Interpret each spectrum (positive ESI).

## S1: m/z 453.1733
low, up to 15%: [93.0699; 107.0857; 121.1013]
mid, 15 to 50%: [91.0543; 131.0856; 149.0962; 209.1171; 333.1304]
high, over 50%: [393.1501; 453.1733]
Ion C20H30NaO10+, likely [M+Na]+ of C20H30O10; structure open. Retention 282 s.
Candidates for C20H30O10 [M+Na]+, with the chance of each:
  CC(=O)OC(C)CC(CC(CC1CC(OC(C)=O)CC(=O)O1)OC(C)=O)OC(C)=O 0.24
  CC(=O)OCC1C(COC(C)=O)C(COC(C)=O)C(COC(C)=O)C1COC(C)=O 0.08
  none of these 0.68
Fragment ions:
  91.0543 C7H7+
  93.0699 C7H9+
  107.0857 C8H11+
  121.1013 C9H13+
  131.0856 C10H11+
  149.0962 C10H13O+
  209.1171 C12H17O3+
  333.1304 C16H22NaO6+
  453.1733 precursor

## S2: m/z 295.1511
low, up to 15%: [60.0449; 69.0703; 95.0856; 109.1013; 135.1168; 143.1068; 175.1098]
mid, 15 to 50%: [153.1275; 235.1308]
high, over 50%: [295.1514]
Ion C14H24NaO5+, likely [M+Na]+ of C14H24O5; structure open. Retention 289 s.
Fragment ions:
  69.0703 C5H9+
  95.0856 C7H11+
  109.1013 C8H13+
  135.1168 C10H15+
  143.1068 C8H15O2+
  153.1275 C10H17O+
  175.1098 C10H16NaO+
  235.1308 C12H20NaO3+
  295.1514 precursor

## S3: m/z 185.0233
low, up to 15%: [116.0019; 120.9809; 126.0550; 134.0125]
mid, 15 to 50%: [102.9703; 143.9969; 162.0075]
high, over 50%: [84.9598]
Probably not a sample metabolite as such: calcium adduct ion, CaC5H9N2O3+. Retention 286 s.

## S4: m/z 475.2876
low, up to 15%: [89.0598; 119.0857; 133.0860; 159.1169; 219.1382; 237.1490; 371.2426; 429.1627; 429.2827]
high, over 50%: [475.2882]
Best ion formula, uncertain: C28H43O4S+. A better scan would help confirm this. Retention 291 s.
Fragment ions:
  119.0857 C9H11+
  159.1169 C12H15+
  219.1382 C14H19O2+
  237.1490 C14H21O3+
  429.2827 C27H41O2S+
  475.2882 precursor

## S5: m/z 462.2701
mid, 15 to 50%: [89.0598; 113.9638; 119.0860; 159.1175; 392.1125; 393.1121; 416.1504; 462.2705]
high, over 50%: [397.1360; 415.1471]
Best ion formula, uncertain: C22H40NO9+. The call may need more than this one scan. Retention 287 s.
Fragment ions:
  89.0598 C4H9O2+
  119.0860 C9H11+
  159.1175 C12H15+
  462.2705 precursor

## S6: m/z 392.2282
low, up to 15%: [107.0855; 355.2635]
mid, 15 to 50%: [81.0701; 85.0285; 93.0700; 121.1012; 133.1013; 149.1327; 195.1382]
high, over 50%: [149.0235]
Ion C18H34NO8+, likely [M+NH4]+ of C18H30O8; structure open. Retention 292 s.
Fragment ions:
  81.0701 C6H9+
  85.0285 C4H5O2+
  93.0700 C7H9+
  107.0855 C8H11+
  121.1012 C9H13+
  149.0235 C8H5O3+
  149.1327 C11H17+
  195.1382 C12H19O2+

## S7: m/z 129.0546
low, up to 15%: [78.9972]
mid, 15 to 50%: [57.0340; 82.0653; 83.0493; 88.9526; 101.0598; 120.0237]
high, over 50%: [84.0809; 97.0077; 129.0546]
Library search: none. No formula scored well. Losses from the precursor: CO to 101.0598, CH2O2 to 83.0493. Low-mass fragments fit 101.0598 C5H9O2+, 83.0493 C5H7O+, 57.0340 C3H5O+. Retention 282 s.

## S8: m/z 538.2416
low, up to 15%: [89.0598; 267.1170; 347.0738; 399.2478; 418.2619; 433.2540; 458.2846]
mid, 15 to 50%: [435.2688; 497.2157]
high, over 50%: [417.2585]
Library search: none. No formula scored well. Losses from the precursor: SO3 to 458.2846. Low-mass fragments fit 89.0598 C4H9O2+. Retention 279 s.

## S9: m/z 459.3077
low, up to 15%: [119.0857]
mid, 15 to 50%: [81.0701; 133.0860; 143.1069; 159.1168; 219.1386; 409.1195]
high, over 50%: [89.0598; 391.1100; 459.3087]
Ion C26H44NaO5+, likely [M+Na]+ of C26H44O5; structure open. This ion alone may not settle the call. Retention 287 s.
Fragment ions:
  81.0701 C6H9+
  119.0857 C9H11+
  143.1069 C8H15O2+
  159.1168 C12H15+
  219.1386 C14H19O2+
  459.3087 precursor

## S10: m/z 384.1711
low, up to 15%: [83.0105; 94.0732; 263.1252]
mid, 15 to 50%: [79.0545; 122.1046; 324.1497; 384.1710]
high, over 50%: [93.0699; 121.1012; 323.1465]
Ion C17H28NaO8+, likely [M+Na]+ of C17H28O8; structure open. What was isolated is the M+1 isotope of that ion. Retention 291 s.

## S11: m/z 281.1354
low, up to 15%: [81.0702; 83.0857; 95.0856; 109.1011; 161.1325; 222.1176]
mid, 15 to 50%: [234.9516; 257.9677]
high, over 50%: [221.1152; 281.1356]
Likely metal adduct ion. Retention 281 s.

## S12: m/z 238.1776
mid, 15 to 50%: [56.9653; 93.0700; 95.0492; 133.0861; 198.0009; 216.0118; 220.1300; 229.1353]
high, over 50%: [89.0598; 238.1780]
Ion C12H25NNaO2+, likely [M+Na]+ of C12H25NO2; structure open. This ion alone may not settle the call. Retention 285 s.
Fragment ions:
  93.0700 C7H9+
  95.0492 C6H7O+
  238.1780 precursor

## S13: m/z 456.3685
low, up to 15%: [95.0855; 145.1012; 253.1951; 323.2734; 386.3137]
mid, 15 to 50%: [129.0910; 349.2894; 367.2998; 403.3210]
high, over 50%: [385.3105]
Tentatively CC(O)C(O)CCC(C)C1CCC2C3C(O)CC4CC(O)CCC4(C)C3CC(O)C12C or a related isomer (C26H46O5, [M+NH4]+). Retention 289 s.
Candidates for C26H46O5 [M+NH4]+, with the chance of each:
  CC(O)C(O)CCC(C)C1CCC2C3C(O)CC4CC(O)CCC4(C)C3CC(O)C12C 0.22
  CC(CCC(O)CCO)C1CCC2C3C(O)CC4CC(O)CCC4(C)C3CC(O)C12C 0.13
  none of these 0.65
Fragment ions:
  95.0855 C7H11+
  129.0910 C7H13O2+
  145.1012 C11H13+
  323.2734 C24H35+
  367.2998 C26H39O+
  385.3105 C26H41O2+
  403.3210 C26H43O3+

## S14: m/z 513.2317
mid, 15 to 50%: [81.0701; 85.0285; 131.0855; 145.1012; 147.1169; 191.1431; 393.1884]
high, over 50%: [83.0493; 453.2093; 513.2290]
Ion C23H38NaO11+, likely [M+Na]+ of C23H38O11; structure open. This ion alone may not settle the call. Retention 279 s.
Fragment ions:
  81.0701 C6H9+
  83.0493 C5H7O+
  85.0285 C4H5O2+
  131.0855 C10H11+
  145.1012 C11H13+
  147.1169 C11H15+
  191.1431 C13H19O+
  393.1884 C19H30NaO7+
  453.2093 C21H34NaO9+
  513.2290 precursor

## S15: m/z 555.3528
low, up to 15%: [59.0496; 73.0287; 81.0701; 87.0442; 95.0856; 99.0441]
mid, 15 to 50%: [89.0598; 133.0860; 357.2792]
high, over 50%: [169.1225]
Best ion formula, uncertain: C30H51O9+. Retention 293 s.
Candidates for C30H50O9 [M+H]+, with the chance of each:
  CC(CCC(=O)O)C1CCC2C3CCC4CC(OC5OC(CO)C(O)C(O)C5O)CCC4(C)C3CC(O)C12C 0.05
  deoxycholayl-24-galactoside, CC(CCC(=O)OC1OC(CO)C(O)C(O)C1O)C1CCC2C3CCC4CC(O)CCC4(C)C3CC(O)C12C 0.04
  chenodeoxycholic acid-3-O-glucoside, CC(CCC(=O)O)C1CCC2C3C(O)CC4CC(OC5OC(CO)C(O)C(O)C5O)CCC4(C)C3CCC12C 0.03
  none of these 0.88
Fragment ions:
  59.0496 C3H7O+
  73.0287 C3H5O2+
  81.0701 C6H9+
  87.0442 C4H7O2+
  89.0598 C4H9O2+
  95.0856 C7H11+
  99.0441 C5H7O2+
  169.1225 C10H17O2+
  357.2792 C24H37O2+

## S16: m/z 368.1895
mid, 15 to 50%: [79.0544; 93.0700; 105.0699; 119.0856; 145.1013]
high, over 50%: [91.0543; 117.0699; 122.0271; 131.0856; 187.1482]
Ion C19H30NO4S+, likely [M+H]+ of C19H29NO4S; structure open. Retention 288 s.
Fragment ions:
  79.0544 C6H7+
  91.0543 C7H7+
  93.0700 C7H9+
  105.0699 C8H9+
  117.0699 C9H9+
  119.0856 C9H11+
  122.0271 C3H8NO2S+
  131.0856 C10H11+
  145.1013 C11H13+
  187.1482 C14H19+

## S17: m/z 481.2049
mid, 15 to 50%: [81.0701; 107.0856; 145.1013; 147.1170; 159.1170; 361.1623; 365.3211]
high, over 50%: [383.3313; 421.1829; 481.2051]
Ion C22H34NaO10+, likely [M+Na]+ of C22H34O10; structure open. Retention 293 s.
Fragment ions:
  81.0701 C6H9+
  107.0856 C8H11+
  145.1013 C11H13+
  147.1170 C11H15+
  159.1170 C12H15+
  361.1623 C18H26NaO6+
  421.1829 C20H30NaO8+
  481.2051 precursor

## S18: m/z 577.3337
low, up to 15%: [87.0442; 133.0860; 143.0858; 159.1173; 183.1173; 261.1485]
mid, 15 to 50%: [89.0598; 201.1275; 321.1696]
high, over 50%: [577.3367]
Best ion formula, uncertain: C30H50NaO9+. Retention 292 s.
Fragment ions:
  87.0442 C4H7O2+
  89.0598 C4H9O2+
  143.0858 C11H11+
  159.1173 C12H15+
  183.1173 C14H15+
  201.1275 C14H17O+
  261.1485 C16H21O3+
  321.1696 C18H25O5+
  577.3367 precursor

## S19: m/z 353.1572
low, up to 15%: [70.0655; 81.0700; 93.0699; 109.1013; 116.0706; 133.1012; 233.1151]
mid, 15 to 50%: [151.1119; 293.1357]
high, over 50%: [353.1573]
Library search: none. No formula scored well. Losses from the precursor: C2H4O2 to 293.1357. Low-mass fragments fit 151.1119 C10H15O+, 116.0706 C5H10NO2+, 109.1013 C8H13+, 93.0699 C7H9+, 81.0700 C6H9+, 70.0655 C4H8N+. Commonly read as 70.0655 (proline immonium), though other structures fit. Retention 280 s.

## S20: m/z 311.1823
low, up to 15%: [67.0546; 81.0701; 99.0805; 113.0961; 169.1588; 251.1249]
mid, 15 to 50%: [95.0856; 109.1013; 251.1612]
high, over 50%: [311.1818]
Ion C15H28NaO5+, likely [M+Na]+ of C15H28O5; structure open. A better scan would help confirm this. Retention 289 s.
Fragment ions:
  67.0546 C5H7+
  81.0701 C6H9+
  95.0856 C7H11+
  99.0805 C6H11O+
  109.1013 C8H13+
  113.0961 C7H13O+
  169.1588 C11H21O+
  251.1249 C12H20NaO4+
  251.1612 C13H24NaO3+
  311.1818 precursor

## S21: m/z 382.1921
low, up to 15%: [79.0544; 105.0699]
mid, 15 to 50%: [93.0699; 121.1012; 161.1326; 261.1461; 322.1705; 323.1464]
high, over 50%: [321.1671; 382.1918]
Ion C18H30NaO7+, likely [M+Na]+ of C18H30O7; structure open. What was isolated is the M+1 isotope of that ion. Retention 288 s.

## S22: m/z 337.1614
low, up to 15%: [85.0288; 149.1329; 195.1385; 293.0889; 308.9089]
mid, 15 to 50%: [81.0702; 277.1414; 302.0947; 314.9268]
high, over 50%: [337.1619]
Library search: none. No formula scored well. Losses from the precursor: C2H4O2 to 277.1414. Low-mass fragments fit 149.1329 C11H17+, 85.0288 C4H5O2+, 81.0702 C6H9+. Retention 287 s.

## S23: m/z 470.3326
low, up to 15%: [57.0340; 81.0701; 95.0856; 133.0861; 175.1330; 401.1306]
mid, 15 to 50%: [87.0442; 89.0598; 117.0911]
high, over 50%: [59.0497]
Best ion formula, uncertain: C22H48NO9+. Retention 293 s.
Fragment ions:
  57.0340 C3H5O+
  59.0497 C3H7O+
  81.0701 C6H9+
  87.0442 C4H7O2+
  89.0598 C4H9O2+
  95.0856 C7H11+
  117.0911 C6H13O2+
  175.1330 C9H19O3+

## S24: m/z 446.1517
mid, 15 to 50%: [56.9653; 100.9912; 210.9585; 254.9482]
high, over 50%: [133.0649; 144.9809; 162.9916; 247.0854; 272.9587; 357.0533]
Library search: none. No formula scored well. Retention 289 s.

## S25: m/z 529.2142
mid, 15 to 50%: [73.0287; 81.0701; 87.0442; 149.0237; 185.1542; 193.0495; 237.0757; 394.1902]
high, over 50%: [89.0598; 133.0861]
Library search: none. Formula candidates: C21H37O15+ 0.74. If right, neutral C21H36O15, [M+H]+. If C21H37O15+: assigned ions: 237.0757 C12H13O5+, 193.0495 C10H9O4+, 185.1542 C11H21O2+, 149.0237 C8H5O3+, 89.0598 C4H9O2+, 87.0442 C4H7O2+, 81.0701 C6H9+, 73.0287 C3H5O2+. Retention 285 s.

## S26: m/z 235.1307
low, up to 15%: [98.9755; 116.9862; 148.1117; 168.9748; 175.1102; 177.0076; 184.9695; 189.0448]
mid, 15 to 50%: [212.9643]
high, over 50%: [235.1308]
Best ion formula, uncertain: C12H20NaO3+. Retention 284 s.

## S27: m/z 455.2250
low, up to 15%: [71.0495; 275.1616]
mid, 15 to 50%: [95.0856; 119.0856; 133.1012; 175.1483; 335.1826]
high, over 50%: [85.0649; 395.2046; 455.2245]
Ion C21H36NaO9+, likely [M+Na]+ of C21H36O9; structure open. Retention 284 s.
Fragment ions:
  71.0495 C4H7O+
  85.0649 C5H9O+
  95.0856 C7H11+
  119.0856 C9H11+
  175.1483 C13H19+
  275.1616 C15H24NaO3+
  335.1826 C17H28NaO5+
  395.2046 C19H32NaO7+
  455.2245 precursor

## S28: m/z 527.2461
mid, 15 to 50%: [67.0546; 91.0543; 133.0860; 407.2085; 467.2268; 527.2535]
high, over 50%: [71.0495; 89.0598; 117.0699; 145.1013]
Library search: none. Formula candidates: C24H40NaO11+ 0.17. Losses from the precursor: C2H4O2 to 467.2268. Low-mass fragments fit 145.1013 C11H13+, 117.0699 C9H9+, 91.0543 C7H7+, 89.0598 C4H9O2+, 71.0495 C4H7O+, 67.0546 C5H7+. Commonly read as 91.0543 (benzyl or tropylium), 89.0598 (polyethylene glycol unit), though other structures fit. Retention 286 s.

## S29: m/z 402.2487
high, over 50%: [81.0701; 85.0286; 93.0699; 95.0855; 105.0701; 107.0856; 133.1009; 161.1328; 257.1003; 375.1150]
Best ion formula, uncertain: C20H36NO7+. A better scan would help confirm this. Retention 286 s.
Fragment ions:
  81.0701 C6H9+
  85.0286 C4H5O2+
  93.0699 C7H9+
  95.0855 C7H11+
  105.0701 C8H9+
  107.0856 C8H11+
  161.1328 C12H17+

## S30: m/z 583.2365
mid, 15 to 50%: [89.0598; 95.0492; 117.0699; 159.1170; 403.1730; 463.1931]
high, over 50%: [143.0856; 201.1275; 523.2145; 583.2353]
Best ion formula, uncertain: C26H40NaO13+. Retention 284 s.
Fragment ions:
  89.0598 C4H9O2+
  95.0492 C6H7O+
  117.0699 C9H9+
  143.0856 C11H11+
  159.1170 C12H15+
  201.1275 C14H17O+
  403.1730 C20H28NaO7+
  463.1931 C22H32NaO9+
  523.2145 C24H36NaO11+
  583.2353 precursor

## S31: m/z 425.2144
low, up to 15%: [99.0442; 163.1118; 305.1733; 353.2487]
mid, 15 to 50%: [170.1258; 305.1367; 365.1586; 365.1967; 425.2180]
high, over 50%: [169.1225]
Best ion formula, uncertain: C20H34NaO8+. Retention 288 s.
Fragment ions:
  99.0442 C5H7O2+
  163.1118 C11H15O+
  169.1225 C10H17O2+
  305.1367 C15H22NaO5+
  305.1733 C16H26NaO4+
  365.1586 C17H26NaO7+
  365.1967 C20H29O6+
  425.2180 precursor

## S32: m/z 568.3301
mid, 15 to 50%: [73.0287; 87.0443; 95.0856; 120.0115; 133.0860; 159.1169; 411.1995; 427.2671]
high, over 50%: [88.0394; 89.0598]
Best ion formula, uncertain: C30H50NO7S+. This ion alone may not settle the call. Retention 286 s.
Fragment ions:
  73.0287 C3H5O2+
  87.0443 C4H7O2+
  88.0394 C3H6NO2+
  95.0856 C7H11+
  120.0115 C3H6NO2S+
  159.1169 C12H15+
  427.2671 C27H39O2S+

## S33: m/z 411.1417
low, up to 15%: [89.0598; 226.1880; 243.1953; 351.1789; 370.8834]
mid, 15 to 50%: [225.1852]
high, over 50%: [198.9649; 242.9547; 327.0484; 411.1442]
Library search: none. No formula scored well. Low-mass fragments fit 89.0598 C4H9O2+. Retention 292 s.

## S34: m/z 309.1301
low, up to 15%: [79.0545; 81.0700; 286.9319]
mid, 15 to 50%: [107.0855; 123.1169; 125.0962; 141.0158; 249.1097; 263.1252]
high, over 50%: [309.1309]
Best ion formula, uncertain: C14H22NaO6+. A better scan would help confirm this. Retention 280 s.
Fragment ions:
  79.0545 C6H7+
  81.0700 C6H9+
  107.0855 C8H11+
  123.1169 C9H15+
  125.0962 C8H13O+
  141.0158 C4H6NaO4+
  249.1097 C12H18NaO4+
  263.1252 C13H20NaO4+
  309.1309 precursor

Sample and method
Species: Homo sapiens
Instrument: Q Exactive
Study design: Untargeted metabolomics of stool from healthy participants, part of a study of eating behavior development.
Extract: ethanol-water (9:1)
Method: C18 RP-UHPLC, Q Exactive, positive mode
Clinical group: healthy
Material: stool
Study: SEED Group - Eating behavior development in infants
